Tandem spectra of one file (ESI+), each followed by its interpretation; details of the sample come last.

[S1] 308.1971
308.196 , 100 precursor
292.165 , 10 C15H22N3O3+ loss of CH4
266.187 , 4 C14H24N3O2+ loss of C2H2O
253.155 , 9 C13H21N2O3+ loss of C3H5N
236.128 , 29 C13H18NO3+ loss of C3H8N2
235.145 , 4 C13H19N2O2+ loss of C3H7NO
188.071 , 15
178.071 , 4
165.055 , 13 C9H9O3+
152.071 , 4 C8H10NO2+
146.060 , 8 C9H8NO+
137.107 , 21 C8H13N2+
136.075 , 4 C8H10NO+
130.087 , 16 C6H12NO2+
129.102 , 4 C6H13N2O+
127.032 , 5
126.091 , 11 C7H12NO+
116.071 , 9 C5H10NO2+
86.096 , 13 C5H12N+
84.081 , 56 C5H10N+
72.081 , 17 C4H10N+
70.065 , 16 C4H8N+
Annotation: Best ion formula, uncertain: C16H26N3O3+. Retention 0.9 min.

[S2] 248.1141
248.114 , 100 precursor
231.107 , 3
230.104 , 14 C10H16NO5+ loss of H2O
218.104 , 2
217.096 , 3
215.080 , 3 C9H13NO5+•
201.124 , 1
160.076 , 1
124.087 , 1
116.071 , 2 C5H10NO2+
112.087 , 5
104.053 , 1
86.097 , 2 C5H12N+
84.081 , 1 C5H10N+
72.081 , 1 C4H10N+
70.065 , 8 C4H8N+
Annotation: Best ion formula, uncertain: C10H18NO6+. A better scan would help confirm this. Retention 0.9 min.
Chance of each structure for C10H17NO6 [M+H]+: 0.06 O=C(O)C1CCCN1C1OCC(O)C(O)C1O; 0.04 O=C(O)C1CCCN1C1OC(CO)C(O)C1O (in silico); 0.03 O=C(OC1C(CO)OC(O)C1O)C1CCCN1; 0.87 other

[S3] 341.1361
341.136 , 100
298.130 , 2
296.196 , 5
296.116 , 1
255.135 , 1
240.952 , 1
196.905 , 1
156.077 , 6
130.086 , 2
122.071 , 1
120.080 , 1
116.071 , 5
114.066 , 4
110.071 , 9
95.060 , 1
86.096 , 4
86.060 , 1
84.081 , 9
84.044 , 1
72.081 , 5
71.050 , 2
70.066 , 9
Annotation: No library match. No formula scored well. Losses from the precursor: HNCO to 298.130, CH3NO to 296.116, C3H2O3 to 255.135. Low-mass fragments fit 120.080 C8H10N+, 116.071 C5H10NO2+, 95.060 C5H7N2+, 86.096 C5H12N+, 86.060 C4H8NO+, 84.081 C5H10N+, 84.044 C4H6NO+, 72.081 C4H10N+, 71.050 C4H7O+, 70.066 C4H8N+. Possible markers: 86.096 (leucine or isoleucine immonium), 84.081 (lysine or pipecolate immonium), 70.066 (proline immonium). Retention 0.9 min.

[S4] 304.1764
304.176 , 100 precursor
287.151 , 15 C15H19N4O2+ loss of NH3
285.181 , 3
259.110 , 18
246.131 , 18
245.128 , 100 C14H17N2O2+ loss of CH5N3
244.146 , 6 C14H18N3O+ loss of CH4N2O
217.134 , 30 C13H17N2O+ loss of C2H5N3O
187.108 , 8
178.146 , 29 C11H18N2+•
175.086 , 4
159.113 , 26 C7H15N2O2+
132.102 , 4
130.086 , 6 C6H12NO2+
120.081 , 7 C8H10N+
116.071 , 3
102.091 , 3
98.060 , 12 C5H8NO+
86.097 , 14 C5H12N+
84.081 , 15 C5H10N+
72.081 , 16 C4H10N+
70.065 , 10 C4H8N+
Annotation: Ion C15H22N5O2+, likely [M+H]+ of C15H21N5O2; structure open. Retention 0.9 min.
Chance of each structure for C15H21N5O2 [M+H]+: 0.15 N=C(N)NCCCC1NC(=O)C(Cc2ccccc2)NC1=O; 0.85 other

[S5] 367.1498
367.149 , 26 precursor
349.140 , 30 C17H21N2O6+ loss of H2O
332.112 , 37 C17H18NO6+ loss of H2O + NH3
331.130 , 18 C17H19N2O5+ loss of 2 H2O
276.123 , 18 C15H18NO4+ loss of C2H5NO3
258.113 , 20 C15H16NO3+
252.072 , 22 C11H12N2O5+•
230.081 , 39 C13H12NO3+
229.097 , 100 C13H13N2O2+
202.086 , 28 C12H12NO2+
188.071 , 93 C11H10NO2+
170.060 , 18 C11H8NO+
156.081 , 32 C11H10N+
146.060 , 24 C9H8NO+
144.081 , 33 C10H10N+
130.065 , 21 C9H8N+
122.071 , 18
116.070 , 10 C5H10NO2+
86.097 , 18 C5H12N+
84.081 , 33 C5H10N+
72.081 , 11 C4H10N+
70.065 , 28 C4H8N+
Annotation: Likely 1-beta-D-Glucopyranosyl-L-tryptophan, NC(Cc1cn(C2OC(CO)C(O)C(O)C2O)c2ccccc12)C(=O)O or a close isomer (C17H22N2O7, [M+H]+). Retention 0.9 min.
Chance of each structure for C17H22N2O7 [M+H]+: 0.30 Tryptophan 2-C-mannoside, NC(Cc1c(C2OC(CO)C(O)C(O)C2O)[nH]c2ccccc12)C(=O)O; 0.22 1-beta-D-Glucopyranosyl-L-tryptophan, NC(Cc1cn(C2OC(CO)C(O)C(O)C2O)c2ccccc12)C(=O)O; 0.03 O=C(O)C1Cc2c([nH]c3ccccc23)C(C(O)C(O)C(O)C(O)CO)N1; 0.45 other

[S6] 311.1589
311.158 , 100 precursor
294.132 , 30 C15H20NO5+ loss of NH3
276.122 , 31 C15H18NO4+ loss of H2O + NH3
248.127 , 28 C14H18NO3+ loss of CH5NO2
213.123 , 4 C10H17N2O3+ loss of C5H6O2
169.134 , 5 C9H17N2O+
166.086 , 4 C9H12NO2+
156.077 , 8
154.086 , 4 C8H12NO2+
145.073 , 9
140.070 , 19 C7H10NO2+
132.080 , 4 C9H10N+
130.086 , 13 C6H12NO2+
122.071 , 5
120.081 , 20 C8H10N+
116.071 , 10 C5H10NO2+
110.071 , 9
86.097 , 16 C5H12N+
84.081 , 38 C5H10N+
72.081 , 10 C4H10N+
71.086 , 4 C5H11+
70.065 , 28 C4H8N+
Annotation: Best ion formula, uncertain: C15H23N2O5+. A better scan would help confirm this. Retention 0.9 min.

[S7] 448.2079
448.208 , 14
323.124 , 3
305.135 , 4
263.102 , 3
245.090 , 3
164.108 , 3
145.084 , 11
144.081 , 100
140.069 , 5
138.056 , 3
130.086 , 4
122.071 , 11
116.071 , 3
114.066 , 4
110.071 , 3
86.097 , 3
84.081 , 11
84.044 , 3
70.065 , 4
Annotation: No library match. Tentative formulas, best first: C22H30N3O7+ (95% of fragment height). Low-mass fragments fit 144.081 C10H10N+, 84.081 C5H10N+. Retention 0.9 min.

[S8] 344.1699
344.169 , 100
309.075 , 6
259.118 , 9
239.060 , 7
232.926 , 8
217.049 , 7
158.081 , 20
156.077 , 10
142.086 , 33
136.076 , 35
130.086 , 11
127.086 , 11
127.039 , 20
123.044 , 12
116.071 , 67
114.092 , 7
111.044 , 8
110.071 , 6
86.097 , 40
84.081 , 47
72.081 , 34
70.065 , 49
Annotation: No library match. Tentative formulas, best first: C16H26NO7+ (84% of fragment height). Under C16H26NO7+: peaks explained: 259.118 C12H19O6+, 158.081 C7H12NO3+, 127.039 C6H7O3+, 123.044 C7H7O2+, 111.044 C6H7O2+. Retention 1.0 min.

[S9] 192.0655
192.065 , 100 precursor
174.066 , 3
167.977 , 16
149.079 , 2
148.076 , 19 C9H10NO+ loss of CO2
147.068 , 12 C9H9NO+•
146.060 , 16 C9H8NO+ loss of CH2O2
145.101 , 3
139.982 , 9
133.065 , 6 C9H9O+ loss of CHNO2
133.052 , 1
131.086 , 9
130.065 , 1 C9H8N+ loss of CH2O3
123.964 , 3
120.081 , 1 C8H10N+ loss of C2O3
118.065 , 3 C8H8N+ loss of C2H2O3
116.966 , 5
107.960 , 1
105.070 , 3 C8H9+ loss of C2HNO3
91.054 , 2 C7H7+
84.081 , 7
70.065 , 1
Annotation: Ion C10H10NO3+, likely [M+H]+ of C10H9NO3; structure open. Retention 1.0 min.
Chance of each structure for C10H9NO3 [M+H]+: 0.11 5-hydroxyindole-3-acetic acid, O=C(O)Cc1c[nH]c2ccc(O)cc12; 0.89 other

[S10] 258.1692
258.169 , 71 precursor
240.122 , 4
239.139 , 4
199.108 , 12
198.127 , 4
178.146 , 100
167.046 , 9
149.060 , 10
140.144 , 3
140.070 , 5 C7H10NO2+
123.117 , 24 C9H15+
121.065 , 10 C8H9O+
116.070 , 10 C5H10NO2+
88.039 , 4 C3H6NO2+
86.097 , 16 C5H12N+
84.081 , 20 C5H10N+
84.045 , 4
81.070 , 9 C6H9+
72.081 , 7 C4H10N+
70.065 , 12 C4H8N+
69.070 , 3
58.066 , 62 C3H8N+
Annotation: Best ion formula, uncertain: C13H24NO4+. Retention 1.0 min.
Chance of each structure for C13H23NO4 [M+H]+: 0.16 4-oxo-4-(2,2,6,6-tetramethylpiperidin-4-yl)oxybutanoic acid, CC1(C)CC(OC(=O)CCC(=O)O)CC(C)(C)N1; 0.84 other

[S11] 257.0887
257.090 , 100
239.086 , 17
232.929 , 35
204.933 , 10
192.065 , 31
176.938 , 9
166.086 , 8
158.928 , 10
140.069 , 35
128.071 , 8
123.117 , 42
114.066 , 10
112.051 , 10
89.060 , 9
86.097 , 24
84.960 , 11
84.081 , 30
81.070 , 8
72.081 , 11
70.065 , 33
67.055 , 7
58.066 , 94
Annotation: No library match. No formula scored well. Low-mass fragments fit 89.060 C4H9O2+, 86.097 C5H12N+, 84.081 C5H10N+, 81.070 C6H9+, 72.081 C4H10N+, 70.065 C4H8N+, 67.055 C5H7+, 58.066 C3H8N+. Possible markers: 86.097 (leucine or isoleucine immonium), 84.081 (lysine or pipecolate immonium), 70.065 (proline immonium). Retention 1.0 min.

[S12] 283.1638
283.166 , 100 precursor
266.139 , 16 C14H20NO4+ loss of NH3
266.102 , 17
239.148 , 15
238.154 , 6
183.113 , 14 C9H15N2O2+
130.086 , 6 C6H12NO2+
128.071 , 17 C6H10NO2+
123.044 , 6 C7H7O2+
116.071 , 12 C5H10NO2+
114.066 , 10
110.071 , 5
105.070 , 6 C8H9+
101.060 , 5 C5H9O2+
89.060 , 7
88.022 , 5
87.044 , 6 C4H7O2+
84.081 , 31 C5H10N+
84.045 , 5 C4H6NO+
83.060 , 6 C4H7N2+
72.081 , 7 C4H10N+
70.066 , 24 C4H8N+
Annotation: Best ion formula, uncertain: C14H23N2O4+. A better scan would help confirm this. Retention 1.0 min.

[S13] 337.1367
337.139 , 23 precursor
278.150 , 25
229.097 , 34 C13H13N2O2+
193.097 , 25 C10H13N2O2+
188.070 , 46 C11H10NO2+
188.056 , 8 C7H10NO5+
146.060 , 9 C9H8NO+
144.080 , 9 C10H10N+
136.076 , 26 C8H10NO+
136.063 , 21 C7H8N2O+•
132.081 , 9 C9H10N+
127.087 , 64 C6H11N2O+
122.071 , 9
120.081 , 9 C8H10N+
116.071 , 82 C5H10NO2+
114.066 , 11
110.071 , 11
86.096 , 30 C5H12N+
84.081 , 46 C5H10N+
72.081 , 10 C4H10N+
70.066 , 56 C4H8N+
60.056 , 100
Annotation: Best ion formula, uncertain: C14H22N2NaO6+. Another ion of the same compound would help confirm this. Retention 1.0 min.

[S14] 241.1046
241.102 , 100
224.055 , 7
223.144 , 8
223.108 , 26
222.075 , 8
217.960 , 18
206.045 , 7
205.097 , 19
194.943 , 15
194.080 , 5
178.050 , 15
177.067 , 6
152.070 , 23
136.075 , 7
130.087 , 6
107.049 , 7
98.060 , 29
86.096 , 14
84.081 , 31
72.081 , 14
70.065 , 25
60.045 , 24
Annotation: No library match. No formula scored well. Low-mass fragments fit 86.096 C5H12N+, 84.081 C5H10N+, 72.081 C4H10N+, 70.065 C4H8N+, 60.045 C2H6NO+. Possible markers: 86.096 (leucine or isoleucine immonium), 84.081 (lysine or pipecolate immonium), 70.065 (proline immonium). Retention 1.0 min.

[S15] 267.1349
267.133 , 27 precursor
251.147 , 8
250.143 , 52
249.124 , 10 C13H17N2O3+ loss of H2O
226.155 , 15
221.130 , 10 C12H17N2O2+ loss of CH2O2
209.128 , 25 C11H17N2O2+ loss of C2H2O2
179.070 , 15 C10H11O3+ loss of C3H8N2O
166.086 , 45 C9H12NO2+
164.071 , 10 C9H10NO2+
149.045 , 8
137.060 , 28 C8H9O2+
125.071 , 6 C6H9N2O+
122.071 , 13
120.081 , 41 C8H10N+
89.023 , 9 C3H5O3+
86.097 , 6 C5H12N+
84.081 , 17 C5H10N+
74.060 , 100 C3H8NO+
72.081 , 44 C4H10N+
70.066 , 11 C4H8N+
56.050 , 11 C3H6N+
Annotation: Likely H-Thr-Phe-OH, CC(O)C(N)C(=O)NC(Cc1ccccc1)C(=O)O or a close isomer (C13H18N2O4, [M+H]+). Retention 1.0 min.
Chance of each structure for C13H18N2O4 [M+H]+: 0.79 H-Thr-Phe-OH, CC(O)C(N)C(=O)NC(Cc1ccccc1)C(=O)O; 0.21 other

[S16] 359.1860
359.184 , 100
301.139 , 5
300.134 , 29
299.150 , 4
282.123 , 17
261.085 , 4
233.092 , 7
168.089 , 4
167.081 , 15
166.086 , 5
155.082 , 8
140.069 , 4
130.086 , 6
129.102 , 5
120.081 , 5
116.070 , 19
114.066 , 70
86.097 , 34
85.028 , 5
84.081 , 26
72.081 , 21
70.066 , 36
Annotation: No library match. No formula scored well. Low-mass fragments fit 120.081 C8H10N+, 116.070 C5H10NO2+, 86.097 C5H12N+, 85.028 C4H5O2+, 84.081 C5H10N+, 72.081 C4H10N+, 70.066 C4H8N+. Possible markers: 86.097 (leucine or isoleucine immonium), 84.081 (lysine or pipecolate immonium), 70.066 (proline immonium). Retention 1.0 min.

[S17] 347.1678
347.168 , 100 precursor
343.162 , 1
285.097 , 1
238.169 , 1
217.081 , 2
190.077 , 5
189.073 , 78
181.083 , 13 C8H14NaO3+
136.076 , 2
120.081 , 1
116.071 , 4 C5H10NO2+
110.071 , 1
102.091 , 6 C5H12NO+
86.097 , 6 C5H12N+
86.060 , 1
84.081 , 8 C5H10N+
84.044 , 1
74.060 , 1
72.081 , 5 C4H10N+
70.065 , 5 C4H8N+
69.034 , 1
60.045 , 1
Annotation: Best ion formula, uncertain: C15H24N4NaO4+. Another ion of the same compound would help confirm this. Retention 1.1 min.

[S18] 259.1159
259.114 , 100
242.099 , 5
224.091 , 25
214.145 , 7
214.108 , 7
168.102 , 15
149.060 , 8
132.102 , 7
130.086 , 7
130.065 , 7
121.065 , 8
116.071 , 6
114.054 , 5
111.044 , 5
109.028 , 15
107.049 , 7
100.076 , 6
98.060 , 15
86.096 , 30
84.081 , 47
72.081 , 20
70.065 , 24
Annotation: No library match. No formula scored well. Low-mass fragments fit 130.065 C9H8N+, 116.071 C5H10NO2+, 114.054 C5H8NO2+, 86.096 C5H12N+, 84.081 C5H10N+, 72.081 C4H10N+, 70.065 C4H8N+. Possible markers: 130.065 (indole methylene), 86.096 (leucine or isoleucine immonium), 84.081 (lysine or pipecolate immonium). Retention 1.1 min.

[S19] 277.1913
277.190 , 91 precursor
231.113 , 13
207.121 , 11
206.117 , 100 C12H16NO2+ loss of C4H9N
188.070 , 6
166.087 , 4
149.060 , 5 C9H9O2+
148.112 , 25 C10H14N+
130.086 , 25 C6H12NO2+
130.049 , 4
125.059 , 4
120.081 , 5 C8H10N+
114.066 , 4
112.112 , 4 C7H14N+
112.075 , 5 C6H10NO+
107.049 , 14 C7H7O+
100.076 , 4
86.096 , 14 C5H12N+
84.081 , 60 C5H10N+
84.044 , 3
72.081 , 12 C4H10N+
70.065 , 20 C4H8N+
Annotation: Best ion formula, uncertain: C16H25N2O2+. Retention 1.1 min.

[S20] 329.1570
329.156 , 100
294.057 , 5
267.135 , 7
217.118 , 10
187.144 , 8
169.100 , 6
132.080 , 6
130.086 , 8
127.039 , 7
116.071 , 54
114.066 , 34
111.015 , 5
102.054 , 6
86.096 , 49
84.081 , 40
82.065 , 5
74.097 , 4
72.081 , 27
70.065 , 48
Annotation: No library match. No formula scored well. Low-mass fragments fit 116.071 C5H10NO2+, 102.054 C4H8NO2+, 86.096 C5H12N+, 84.081 C5H10N+, 82.065 C5H8N+, 74.097 C4H12N+, 72.081 C4H10N+, 70.065 C4H8N+. Possible markers: 86.096 (leucine or isoleucine immonium), 84.081 (lysine or pipecolate immonium), 70.065 (proline immonium). Retention 1.1 min.

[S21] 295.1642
295.164 , 15 precursor
277.119 , 4
250.108 , 8 C13H16NO4+ loss of C2H7N
231.113 , 11 C13H15N2O2+ loss of C2H8O2
206.118 , 11 C12H16NO2+ loss of C3H7NO2
182.129 , 41
182.081 , 7 C9H12NO3+
166.086 , 14 C9H12NO2+
162.055 , 7 C9H8NO2+
147.044 , 3
136.076 , 7 C8H10NO+
130.086 , 7 C6H12NO2+
120.081 , 22 C8H10N+
114.066 , 22
110.060 , 3
102.055 , 3
86.097 , 100 C5H12N+
84.081 , 18 C5H10N+
84.044 , 12 C4H6NO+
72.081 , 7 C4H10N+
70.065 , 13 C4H8N+
69.070 , 4
Annotation: [M+H]+ of C15H22N2O4; a weak lead is H-Leu-Tyr-OH, CC(C)CC(N)C(=O)NC(Cc1ccc(O)cc1)C(=O)O or something close to it. Retention 1.1 min.
Chance of each structure for C15H22N2O4 [M+H]+: 0.07 Ile-Tyr, CCC(C)C(N)C(=O)NC(Cc1ccc(O)cc1)C(=O)O; 0.05 H-Leu-Tyr-OH, CC(C)CC(N)C(=O)NC(Cc1ccc(O)cc1)C(=O)O; 0.88 other

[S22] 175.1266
175.126 , 34 precursor
158.003 , 4
125.002 , 14
114.092 , 2
106.992 , 5
97.008 , 3
92.053 , 1
84.081 , 3
76.030 , 3
75.027 , 100 C3H7S+
56.965 , 2
56.050 , 1
Annotation: Ion C8H19N2S+, likely [M+H]+ of C8H18N2S; structure open. Retention 1.1 min.
Chance of each structure for C8H18N2S [M+H]+: 0.39 N-(2-methylsulfanylethyl)piperidin-4-amine, CSCCNC1CCNCC1; 0.61 other

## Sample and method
Species: Mus musculus
Acquired on: Q Exactive
Preparation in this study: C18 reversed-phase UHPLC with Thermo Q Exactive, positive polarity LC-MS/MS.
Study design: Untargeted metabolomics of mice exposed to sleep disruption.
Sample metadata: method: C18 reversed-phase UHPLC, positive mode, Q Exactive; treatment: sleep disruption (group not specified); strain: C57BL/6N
Project: ONR MouseStudy
Tags: Sleep disruption
